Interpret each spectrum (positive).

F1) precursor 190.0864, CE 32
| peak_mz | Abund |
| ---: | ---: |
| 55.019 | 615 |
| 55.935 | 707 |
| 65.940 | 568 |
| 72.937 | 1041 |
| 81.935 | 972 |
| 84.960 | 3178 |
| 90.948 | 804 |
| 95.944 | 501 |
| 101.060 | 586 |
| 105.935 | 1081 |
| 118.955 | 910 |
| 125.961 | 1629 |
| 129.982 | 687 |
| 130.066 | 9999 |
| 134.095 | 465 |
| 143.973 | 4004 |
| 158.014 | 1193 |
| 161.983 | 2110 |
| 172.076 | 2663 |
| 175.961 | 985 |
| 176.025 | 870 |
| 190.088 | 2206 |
[M+H]+ of C11H11NO2; best candidate, uncertain: Indole-3-propionic acid, O=C(O)CCc1c[nH]c2ccccc12. The spectrum may be mixed. Eluted at 9.1 min.

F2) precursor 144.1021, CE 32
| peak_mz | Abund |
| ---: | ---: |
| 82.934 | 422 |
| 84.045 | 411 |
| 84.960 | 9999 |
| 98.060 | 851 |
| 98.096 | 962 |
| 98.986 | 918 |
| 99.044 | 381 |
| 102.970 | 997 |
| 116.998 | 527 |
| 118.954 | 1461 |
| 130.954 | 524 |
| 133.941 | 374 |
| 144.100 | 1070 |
Composition C7H14NO2+; not identified further. Much of the strong signal is not assigned to this ion. The spectrum may be mixed. Eluted at 9.1 min.

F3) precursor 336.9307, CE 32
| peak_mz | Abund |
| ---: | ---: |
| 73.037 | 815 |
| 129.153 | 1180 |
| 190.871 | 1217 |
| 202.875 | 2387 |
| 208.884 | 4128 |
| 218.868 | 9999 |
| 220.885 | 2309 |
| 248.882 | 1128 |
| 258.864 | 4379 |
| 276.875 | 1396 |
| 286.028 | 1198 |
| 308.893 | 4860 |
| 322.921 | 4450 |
Reads as inorganic or metal-containing ion. Estimated probability 0.80. Eluted at 9.1 min.

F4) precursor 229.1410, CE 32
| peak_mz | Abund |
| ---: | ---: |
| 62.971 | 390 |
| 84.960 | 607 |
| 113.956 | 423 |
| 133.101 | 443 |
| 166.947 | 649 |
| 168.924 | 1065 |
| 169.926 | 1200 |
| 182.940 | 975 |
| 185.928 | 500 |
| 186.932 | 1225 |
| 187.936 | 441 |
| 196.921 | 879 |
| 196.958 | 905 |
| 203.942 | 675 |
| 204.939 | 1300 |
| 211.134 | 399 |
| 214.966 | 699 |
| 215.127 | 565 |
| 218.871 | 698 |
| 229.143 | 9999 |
Reads as inorganic or metal-containing ion. Estimated probability 0.80. The spectrum may be mixed. Eluted at 9.1 min.

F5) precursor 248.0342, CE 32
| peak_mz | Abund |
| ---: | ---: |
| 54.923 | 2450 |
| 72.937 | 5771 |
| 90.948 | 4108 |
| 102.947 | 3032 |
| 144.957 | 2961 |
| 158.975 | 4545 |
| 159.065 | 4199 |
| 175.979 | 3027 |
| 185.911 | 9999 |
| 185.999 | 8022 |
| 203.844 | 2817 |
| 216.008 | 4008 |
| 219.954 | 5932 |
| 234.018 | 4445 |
Reads as inorganic or metal-containing ion. Estimated probability 0.65. Eluted at 9.1 min.

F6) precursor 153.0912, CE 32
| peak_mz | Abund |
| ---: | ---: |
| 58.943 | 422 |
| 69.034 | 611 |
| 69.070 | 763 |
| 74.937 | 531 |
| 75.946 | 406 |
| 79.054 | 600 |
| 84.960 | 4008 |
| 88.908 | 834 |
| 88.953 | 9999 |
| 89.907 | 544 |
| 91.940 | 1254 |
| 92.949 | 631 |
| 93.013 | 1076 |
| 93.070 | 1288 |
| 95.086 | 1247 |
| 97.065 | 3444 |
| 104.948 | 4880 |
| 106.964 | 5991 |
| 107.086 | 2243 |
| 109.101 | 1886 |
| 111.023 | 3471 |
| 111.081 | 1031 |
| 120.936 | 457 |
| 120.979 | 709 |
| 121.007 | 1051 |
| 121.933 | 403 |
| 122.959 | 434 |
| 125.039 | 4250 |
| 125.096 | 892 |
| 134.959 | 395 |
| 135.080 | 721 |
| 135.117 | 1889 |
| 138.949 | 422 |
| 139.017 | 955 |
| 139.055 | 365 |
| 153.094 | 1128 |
Ion formula probably C9H13O2+. Possibly formed in the source. Much of the strong signal is not assigned to this ion. The spectrum may be mixed. Eluted at 9.1 min.

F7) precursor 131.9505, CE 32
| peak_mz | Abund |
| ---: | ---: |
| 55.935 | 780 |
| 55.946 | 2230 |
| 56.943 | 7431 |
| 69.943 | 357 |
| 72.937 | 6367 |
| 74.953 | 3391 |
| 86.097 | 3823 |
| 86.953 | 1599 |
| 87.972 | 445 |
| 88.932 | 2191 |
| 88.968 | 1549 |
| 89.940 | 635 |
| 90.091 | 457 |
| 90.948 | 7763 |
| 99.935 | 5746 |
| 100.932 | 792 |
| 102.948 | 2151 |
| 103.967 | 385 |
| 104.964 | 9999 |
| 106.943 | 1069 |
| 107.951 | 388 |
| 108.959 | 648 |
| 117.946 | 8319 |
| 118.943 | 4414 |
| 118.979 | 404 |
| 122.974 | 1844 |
Reads as inorganic or metal-containing ion. Estimated probability 0.80. The spectrum may be mixed. Eluted at 9.1 min.

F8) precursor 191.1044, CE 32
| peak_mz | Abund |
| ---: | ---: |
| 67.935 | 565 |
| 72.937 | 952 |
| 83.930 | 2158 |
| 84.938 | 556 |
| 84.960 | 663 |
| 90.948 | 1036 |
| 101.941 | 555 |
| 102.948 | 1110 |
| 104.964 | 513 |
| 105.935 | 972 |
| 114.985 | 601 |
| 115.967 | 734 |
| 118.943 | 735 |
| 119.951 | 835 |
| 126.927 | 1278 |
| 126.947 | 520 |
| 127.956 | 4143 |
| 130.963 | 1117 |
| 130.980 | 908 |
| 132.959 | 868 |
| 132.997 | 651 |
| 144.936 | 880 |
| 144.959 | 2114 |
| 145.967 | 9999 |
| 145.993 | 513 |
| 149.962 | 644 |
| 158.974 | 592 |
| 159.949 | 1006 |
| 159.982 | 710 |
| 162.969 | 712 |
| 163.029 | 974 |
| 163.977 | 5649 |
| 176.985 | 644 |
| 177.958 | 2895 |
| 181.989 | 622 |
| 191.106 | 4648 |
Reads as inorganic or metal-containing ion. Estimated probability 0.80. Eluted at 9.1 min.

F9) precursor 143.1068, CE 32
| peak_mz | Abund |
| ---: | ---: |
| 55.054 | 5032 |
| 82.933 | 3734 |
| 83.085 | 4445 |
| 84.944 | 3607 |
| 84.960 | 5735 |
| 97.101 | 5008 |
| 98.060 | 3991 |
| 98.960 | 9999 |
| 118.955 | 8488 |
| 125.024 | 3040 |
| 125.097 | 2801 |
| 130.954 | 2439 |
Composition C8H15O2+; not identified further. A better scan would help confirm this. The spectrum may be mixed. Eluted at 9.1 min.

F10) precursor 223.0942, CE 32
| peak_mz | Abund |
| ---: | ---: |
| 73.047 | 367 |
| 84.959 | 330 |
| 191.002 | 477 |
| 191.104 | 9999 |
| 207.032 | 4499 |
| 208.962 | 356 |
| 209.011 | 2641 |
Reads as siloxane background ion. Estimated probability 0.95. The spectrum may be mixed. Eluted at 9.1 min.

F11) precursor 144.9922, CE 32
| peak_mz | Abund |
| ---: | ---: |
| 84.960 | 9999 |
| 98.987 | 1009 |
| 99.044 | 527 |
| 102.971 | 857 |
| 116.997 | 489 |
Reads as inorganic or metal-containing ion. Estimated probability 0.80. The spectrum may be mixed. Eluted at 9.1 min.

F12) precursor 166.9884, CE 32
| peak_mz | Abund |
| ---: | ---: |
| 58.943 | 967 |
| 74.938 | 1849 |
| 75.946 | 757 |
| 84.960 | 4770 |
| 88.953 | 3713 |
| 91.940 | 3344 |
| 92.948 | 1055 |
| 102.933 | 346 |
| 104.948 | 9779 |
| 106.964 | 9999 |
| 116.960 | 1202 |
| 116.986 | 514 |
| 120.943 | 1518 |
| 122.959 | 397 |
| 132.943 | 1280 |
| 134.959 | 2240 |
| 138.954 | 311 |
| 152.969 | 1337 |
Reads as inorganic or metal-containing ion. Estimated probability 0.80. The spectrum may be mixed. Eluted at 9.1 min.

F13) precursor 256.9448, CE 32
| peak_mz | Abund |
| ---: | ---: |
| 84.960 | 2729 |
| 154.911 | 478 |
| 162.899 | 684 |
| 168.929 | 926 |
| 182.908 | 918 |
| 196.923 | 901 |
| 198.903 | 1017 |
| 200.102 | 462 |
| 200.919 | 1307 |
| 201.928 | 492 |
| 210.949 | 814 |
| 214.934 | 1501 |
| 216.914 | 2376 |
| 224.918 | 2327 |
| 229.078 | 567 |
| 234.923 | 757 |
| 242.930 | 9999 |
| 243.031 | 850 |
Reads as inorganic or metal-containing ion. Estimated probability 0.80. The spectrum may be mixed. Eluted at 9.1 min.

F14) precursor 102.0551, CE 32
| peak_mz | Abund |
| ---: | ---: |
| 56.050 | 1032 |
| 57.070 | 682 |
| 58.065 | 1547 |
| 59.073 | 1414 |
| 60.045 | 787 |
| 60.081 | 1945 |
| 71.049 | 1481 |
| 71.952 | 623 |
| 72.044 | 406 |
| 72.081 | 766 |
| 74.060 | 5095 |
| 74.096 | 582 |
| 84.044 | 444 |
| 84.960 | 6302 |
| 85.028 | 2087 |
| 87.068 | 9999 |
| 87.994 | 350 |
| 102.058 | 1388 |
C4H8NO2+; most likely C4H7NO2 as [M+H]+. No structure assigned. The spectrum may be mixed. Eluted at 9.1 min.

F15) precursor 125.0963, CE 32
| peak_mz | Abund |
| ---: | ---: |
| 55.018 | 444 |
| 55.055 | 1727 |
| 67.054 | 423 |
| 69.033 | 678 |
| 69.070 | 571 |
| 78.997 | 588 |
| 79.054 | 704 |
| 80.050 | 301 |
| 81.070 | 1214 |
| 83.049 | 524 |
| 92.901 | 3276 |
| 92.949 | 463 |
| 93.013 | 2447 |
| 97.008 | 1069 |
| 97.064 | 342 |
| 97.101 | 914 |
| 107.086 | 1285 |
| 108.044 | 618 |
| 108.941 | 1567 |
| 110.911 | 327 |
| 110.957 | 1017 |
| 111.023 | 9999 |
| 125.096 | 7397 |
Composition C8H13O+; not identified further. A better scan would help confirm this. Much of the strong signal is not assigned to this ion. The spectrum may be mixed. Eluted at 9.1 min.

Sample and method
Organism or sample type: Homo sapiens
MS platform: Thermo Q Exactive HF-X Orbitrap
Material: NIST SRM 1950 blood plasma
Run type: standard
Sample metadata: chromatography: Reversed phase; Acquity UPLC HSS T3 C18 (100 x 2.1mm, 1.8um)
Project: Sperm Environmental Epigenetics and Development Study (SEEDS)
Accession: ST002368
